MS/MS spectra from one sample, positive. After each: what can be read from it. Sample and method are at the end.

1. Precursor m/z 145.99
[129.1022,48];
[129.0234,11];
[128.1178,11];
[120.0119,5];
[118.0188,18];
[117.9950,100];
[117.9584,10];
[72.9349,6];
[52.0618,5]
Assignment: Formula: undetermined. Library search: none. It comes off at 2.8 min.

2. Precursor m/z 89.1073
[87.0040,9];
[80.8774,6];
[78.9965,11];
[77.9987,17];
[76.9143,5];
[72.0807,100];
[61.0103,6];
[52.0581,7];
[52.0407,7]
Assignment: Small ions: 72.0807 C4H10N+. Formula: undetermined. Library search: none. It comes off at 6.6 min.

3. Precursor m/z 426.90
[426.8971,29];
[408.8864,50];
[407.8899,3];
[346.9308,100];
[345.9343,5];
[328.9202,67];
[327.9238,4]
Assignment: Reads as inorganic or metal-containing ion. Estimated probability 0.80. It comes off at 5.0 min.

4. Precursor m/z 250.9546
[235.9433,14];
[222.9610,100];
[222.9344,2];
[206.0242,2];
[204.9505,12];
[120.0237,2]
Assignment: Reads as inorganic or metal-containing ion. Estimated probability 0.80. It comes off at 3.9 min.

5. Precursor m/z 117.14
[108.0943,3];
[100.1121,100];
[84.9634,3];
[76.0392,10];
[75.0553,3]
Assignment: Small ions: 100.1121 C6H14N+. Formula: undetermined. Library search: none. It comes off at 3.5 min.

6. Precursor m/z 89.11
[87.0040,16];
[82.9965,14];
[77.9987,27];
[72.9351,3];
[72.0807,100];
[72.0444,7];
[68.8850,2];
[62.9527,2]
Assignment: Formula: undetermined. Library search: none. It comes off at 3.4 min.

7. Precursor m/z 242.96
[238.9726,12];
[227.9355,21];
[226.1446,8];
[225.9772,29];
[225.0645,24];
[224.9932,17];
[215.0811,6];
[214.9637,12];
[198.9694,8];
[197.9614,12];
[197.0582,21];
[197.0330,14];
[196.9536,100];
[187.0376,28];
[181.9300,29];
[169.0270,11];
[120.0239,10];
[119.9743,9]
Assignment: Likely iron adduct ion: FeC4H10NO5Cl+. Estimated probability 0.73. It comes off at 0.9 min.

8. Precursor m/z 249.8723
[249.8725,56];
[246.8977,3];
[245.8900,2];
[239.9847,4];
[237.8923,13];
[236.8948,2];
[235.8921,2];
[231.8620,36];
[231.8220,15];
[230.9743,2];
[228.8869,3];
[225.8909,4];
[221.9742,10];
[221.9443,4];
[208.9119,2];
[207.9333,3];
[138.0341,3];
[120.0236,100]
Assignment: Reads as inorganic or metal-containing ion. Estimated probability 0.80. It comes off at 8.4 min.

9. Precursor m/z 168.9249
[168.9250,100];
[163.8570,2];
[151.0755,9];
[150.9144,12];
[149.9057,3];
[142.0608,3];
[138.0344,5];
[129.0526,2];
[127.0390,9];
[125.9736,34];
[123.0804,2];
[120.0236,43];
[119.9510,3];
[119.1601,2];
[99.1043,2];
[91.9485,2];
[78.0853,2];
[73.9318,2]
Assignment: Formula: undetermined. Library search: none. It comes off at 3.3 min.

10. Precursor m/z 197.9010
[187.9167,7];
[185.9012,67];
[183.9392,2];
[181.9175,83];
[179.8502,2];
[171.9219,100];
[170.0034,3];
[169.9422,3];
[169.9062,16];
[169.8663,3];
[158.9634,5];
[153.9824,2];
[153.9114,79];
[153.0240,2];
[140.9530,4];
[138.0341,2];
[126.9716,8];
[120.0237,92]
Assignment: Reads as inorganic or metal-containing ion. Estimated probability 0.80. It comes off at 8.5 min.

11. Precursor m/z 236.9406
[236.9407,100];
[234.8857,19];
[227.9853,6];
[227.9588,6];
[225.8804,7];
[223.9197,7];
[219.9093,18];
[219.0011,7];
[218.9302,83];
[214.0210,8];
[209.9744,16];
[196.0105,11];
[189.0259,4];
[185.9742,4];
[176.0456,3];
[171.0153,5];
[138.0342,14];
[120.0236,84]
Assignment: Reads as inorganic or metal-containing ion. Estimated probability 0.80. It comes off at 6.8 min.

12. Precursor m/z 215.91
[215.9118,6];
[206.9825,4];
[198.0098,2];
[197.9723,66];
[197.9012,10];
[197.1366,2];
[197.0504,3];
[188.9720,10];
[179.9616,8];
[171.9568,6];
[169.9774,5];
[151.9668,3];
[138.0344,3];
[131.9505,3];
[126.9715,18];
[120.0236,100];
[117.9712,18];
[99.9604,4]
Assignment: Reads as inorganic or metal-containing ion. Estimated probability 0.80. It comes off at 8.9 min.

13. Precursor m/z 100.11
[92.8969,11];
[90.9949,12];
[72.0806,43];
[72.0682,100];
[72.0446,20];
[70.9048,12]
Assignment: Small ions: 72.0806 C4H10N+. Formula: undetermined. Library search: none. It comes off at 3.5 min.

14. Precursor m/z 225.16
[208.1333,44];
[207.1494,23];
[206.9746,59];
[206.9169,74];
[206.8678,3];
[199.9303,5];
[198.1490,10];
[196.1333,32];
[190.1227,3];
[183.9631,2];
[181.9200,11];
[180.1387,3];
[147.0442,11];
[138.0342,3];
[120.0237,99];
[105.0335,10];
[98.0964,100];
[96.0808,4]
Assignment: Small ions: 98.0964 C6H12N+. Formula: undetermined. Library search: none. It comes off at 8.7 min.

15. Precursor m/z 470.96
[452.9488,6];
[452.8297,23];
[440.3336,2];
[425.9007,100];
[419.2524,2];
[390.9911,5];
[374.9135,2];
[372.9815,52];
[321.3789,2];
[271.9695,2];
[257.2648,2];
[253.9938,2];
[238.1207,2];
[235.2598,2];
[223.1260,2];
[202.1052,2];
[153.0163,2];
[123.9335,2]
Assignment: Formula: undetermined. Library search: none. It comes off at 5.3 min.

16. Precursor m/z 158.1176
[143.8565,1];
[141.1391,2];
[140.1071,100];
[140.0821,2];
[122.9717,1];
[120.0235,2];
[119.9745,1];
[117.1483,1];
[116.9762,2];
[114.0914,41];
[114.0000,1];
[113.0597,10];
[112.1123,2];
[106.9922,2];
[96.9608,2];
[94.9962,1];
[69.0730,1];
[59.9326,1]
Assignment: Formula: undetermined. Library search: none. It comes off at 1.3 min.

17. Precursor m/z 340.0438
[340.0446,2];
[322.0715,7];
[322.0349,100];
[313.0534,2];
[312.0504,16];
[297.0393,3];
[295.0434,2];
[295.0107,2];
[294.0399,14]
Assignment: Formula: undetermined. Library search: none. It comes off at 5.5 min.

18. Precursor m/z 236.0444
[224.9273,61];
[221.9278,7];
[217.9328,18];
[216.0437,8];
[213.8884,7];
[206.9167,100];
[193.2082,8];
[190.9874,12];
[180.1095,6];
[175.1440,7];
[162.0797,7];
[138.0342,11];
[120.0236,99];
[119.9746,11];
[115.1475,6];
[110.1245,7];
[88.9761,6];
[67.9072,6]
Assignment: Formula: undetermined. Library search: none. It comes off at 3.7 min.

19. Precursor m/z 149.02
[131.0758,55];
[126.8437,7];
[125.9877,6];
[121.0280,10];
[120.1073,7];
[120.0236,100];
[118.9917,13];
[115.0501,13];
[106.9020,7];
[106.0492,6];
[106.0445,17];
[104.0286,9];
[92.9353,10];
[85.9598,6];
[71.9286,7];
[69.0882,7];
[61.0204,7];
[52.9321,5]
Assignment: Formula: undetermined. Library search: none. It comes off at 3.7 min.

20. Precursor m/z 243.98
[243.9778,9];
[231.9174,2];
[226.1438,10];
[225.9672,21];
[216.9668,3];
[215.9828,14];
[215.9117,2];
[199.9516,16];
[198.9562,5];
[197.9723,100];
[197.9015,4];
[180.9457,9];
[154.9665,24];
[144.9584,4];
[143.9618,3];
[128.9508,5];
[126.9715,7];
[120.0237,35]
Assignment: Reads as inorganic or metal-containing ion. Estimated probability 0.80. It comes off at 8.7 min.

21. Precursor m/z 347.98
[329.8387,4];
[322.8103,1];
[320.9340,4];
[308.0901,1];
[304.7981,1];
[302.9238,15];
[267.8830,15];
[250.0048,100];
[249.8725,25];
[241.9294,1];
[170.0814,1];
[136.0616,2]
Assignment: Formula: undetermined. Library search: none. It comes off at 4.9 min.

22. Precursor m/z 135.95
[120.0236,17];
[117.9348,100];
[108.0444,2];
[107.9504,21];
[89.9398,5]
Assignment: Reads as inorganic or metal-containing ion. Estimated probability 0.80. It comes off at 9.2 min.

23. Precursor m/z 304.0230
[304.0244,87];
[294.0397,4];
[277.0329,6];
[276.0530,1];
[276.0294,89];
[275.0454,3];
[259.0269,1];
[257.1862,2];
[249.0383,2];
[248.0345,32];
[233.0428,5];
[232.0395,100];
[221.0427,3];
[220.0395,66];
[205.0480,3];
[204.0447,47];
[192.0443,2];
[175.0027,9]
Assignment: Reads as metal adduct ion. Estimated probability 0.57. It comes off at 5.6 min.

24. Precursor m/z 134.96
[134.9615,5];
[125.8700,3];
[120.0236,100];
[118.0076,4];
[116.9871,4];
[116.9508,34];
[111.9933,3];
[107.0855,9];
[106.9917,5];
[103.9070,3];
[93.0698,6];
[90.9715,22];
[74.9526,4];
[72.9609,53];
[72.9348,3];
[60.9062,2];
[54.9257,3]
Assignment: Reads as inorganic or metal-containing ion. Estimated probability 0.80. It comes off at 3.6 min.

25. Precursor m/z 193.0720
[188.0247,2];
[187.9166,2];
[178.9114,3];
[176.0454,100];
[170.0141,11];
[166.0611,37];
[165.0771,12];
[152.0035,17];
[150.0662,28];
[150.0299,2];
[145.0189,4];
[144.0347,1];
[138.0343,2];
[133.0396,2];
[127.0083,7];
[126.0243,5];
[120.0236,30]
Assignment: Formula: undetermined. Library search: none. It comes off at 7.2 min.

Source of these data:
Source given for the study: environmental samples
MS platform: LTQ Orbitrap Velos Pro
Treatment: DBNPA biocide
Setting: Laurel stream
Time: day 7
Material: stream water
Health: hydraulic fracturing impacted
Microcosm type: biotic
Study: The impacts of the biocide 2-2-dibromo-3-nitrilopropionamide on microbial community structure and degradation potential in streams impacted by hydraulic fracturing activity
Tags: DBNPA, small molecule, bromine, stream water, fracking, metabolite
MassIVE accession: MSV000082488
